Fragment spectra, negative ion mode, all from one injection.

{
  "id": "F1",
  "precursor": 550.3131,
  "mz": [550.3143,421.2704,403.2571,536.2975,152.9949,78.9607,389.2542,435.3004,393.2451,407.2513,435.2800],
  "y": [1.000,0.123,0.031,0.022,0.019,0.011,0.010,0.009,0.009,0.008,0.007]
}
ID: Best ion formula, uncertain: C26H49NO9P-. (p = 0.51). RT 66 s. Energy setting: 30.
Annotated peaks: 550.3143: C26H49NO9P- (precursor); 536.2975: C25H47NO9P- loss of CH2; 435.2800: C25H39O6-; 421.2704: C21H42O6P-; 152.9949: C3H6O5P-; 78.9607: O3P-

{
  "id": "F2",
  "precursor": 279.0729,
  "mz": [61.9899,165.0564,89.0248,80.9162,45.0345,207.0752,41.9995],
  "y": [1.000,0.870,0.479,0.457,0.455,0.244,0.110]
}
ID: By mass alone: 45.0345 C2H5O-. RT 66 s. Energy setting: 30.

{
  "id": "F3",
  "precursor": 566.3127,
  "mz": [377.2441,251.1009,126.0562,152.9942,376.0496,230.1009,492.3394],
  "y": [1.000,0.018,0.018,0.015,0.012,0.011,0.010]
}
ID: Best ion formula, uncertain: C26H49NO10P-. (p = 0.54). RT 67 s. Energy setting: 30.
Annotated peaks: 377.2441: C19H38O5P-

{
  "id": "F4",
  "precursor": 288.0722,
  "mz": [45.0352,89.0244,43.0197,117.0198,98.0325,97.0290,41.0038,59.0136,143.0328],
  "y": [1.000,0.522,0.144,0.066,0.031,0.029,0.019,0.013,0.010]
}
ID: Best ion formula, uncertain: C11H14NO8-. (p = 0.61). RT 66 s. Energy setting: 30.
Annotated peaks: 117.0198: C4H5O4-; 89.0244: C3H5O3-; 45.0352: C2H5O-; 43.0197: C2H3O-

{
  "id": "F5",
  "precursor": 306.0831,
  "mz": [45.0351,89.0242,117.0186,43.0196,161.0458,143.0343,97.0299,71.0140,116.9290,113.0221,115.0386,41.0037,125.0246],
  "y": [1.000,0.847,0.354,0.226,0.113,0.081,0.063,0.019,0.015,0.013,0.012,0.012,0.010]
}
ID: Best ion formula, uncertain: C11H16NO9-. (p = 0.50). RT 66 s. Energy setting: 30.
Annotated peaks: 161.0458: C6H9O5-; 143.0343: C6H7O4-; 117.0186: C4H5O4-; 97.0299: C5H5O2-; 89.0242: C3H5O3-; 45.0351: C2H5O-; 43.0196: C2H3O-

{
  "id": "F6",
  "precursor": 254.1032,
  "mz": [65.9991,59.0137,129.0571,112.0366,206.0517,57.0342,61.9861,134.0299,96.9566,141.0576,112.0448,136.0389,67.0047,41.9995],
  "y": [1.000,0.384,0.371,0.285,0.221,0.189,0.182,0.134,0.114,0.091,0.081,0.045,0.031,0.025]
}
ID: Best ion formula, uncertain: C12H16NO5-. (p = 0.84) The spectrum may be mixed. RT 66 s. Energy setting: 30.
Annotated peaks: 136.0389: C7H6NO2-; 129.0571: C6H9O3-; 65.9991: C3NO-; 59.0137: C2H3O2-; 57.0342: C3H5O-

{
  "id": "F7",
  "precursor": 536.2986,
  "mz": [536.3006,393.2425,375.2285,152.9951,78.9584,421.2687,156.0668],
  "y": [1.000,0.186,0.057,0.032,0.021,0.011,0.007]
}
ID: C25H47NO9P-; most likely C25H48NO9P as [M-H]-. No structure assigned. (p = 0.85). RT 66 s. Energy setting: 30.
Annotated peaks: 536.3006: C25H47NO9P- (precursor); 421.2687: C21H42O6P-; 393.2425: C19H38O6P-; 375.2285: C19H36O5P-; 152.9951: C3H6O5P-; 78.9584: O3P-

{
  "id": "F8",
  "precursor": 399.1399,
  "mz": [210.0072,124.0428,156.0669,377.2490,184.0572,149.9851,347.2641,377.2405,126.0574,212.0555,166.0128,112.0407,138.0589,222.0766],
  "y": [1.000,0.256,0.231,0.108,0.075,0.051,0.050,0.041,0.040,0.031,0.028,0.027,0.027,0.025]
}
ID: Not annotated. RT 66 s. Energy setting: 30.

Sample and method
Species named by the depositors: Galaxea fascicularis, Clavularia inflata
Mass spectrometer: ABI Sciex 6600 TripleTOF
Study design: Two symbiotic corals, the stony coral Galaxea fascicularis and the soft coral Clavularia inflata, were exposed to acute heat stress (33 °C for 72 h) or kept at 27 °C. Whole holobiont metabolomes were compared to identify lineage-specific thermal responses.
Time: 72 h
Treatment: control (27 °C)
Material: whole coral holobiont
Method: HILIC, negative mode
Data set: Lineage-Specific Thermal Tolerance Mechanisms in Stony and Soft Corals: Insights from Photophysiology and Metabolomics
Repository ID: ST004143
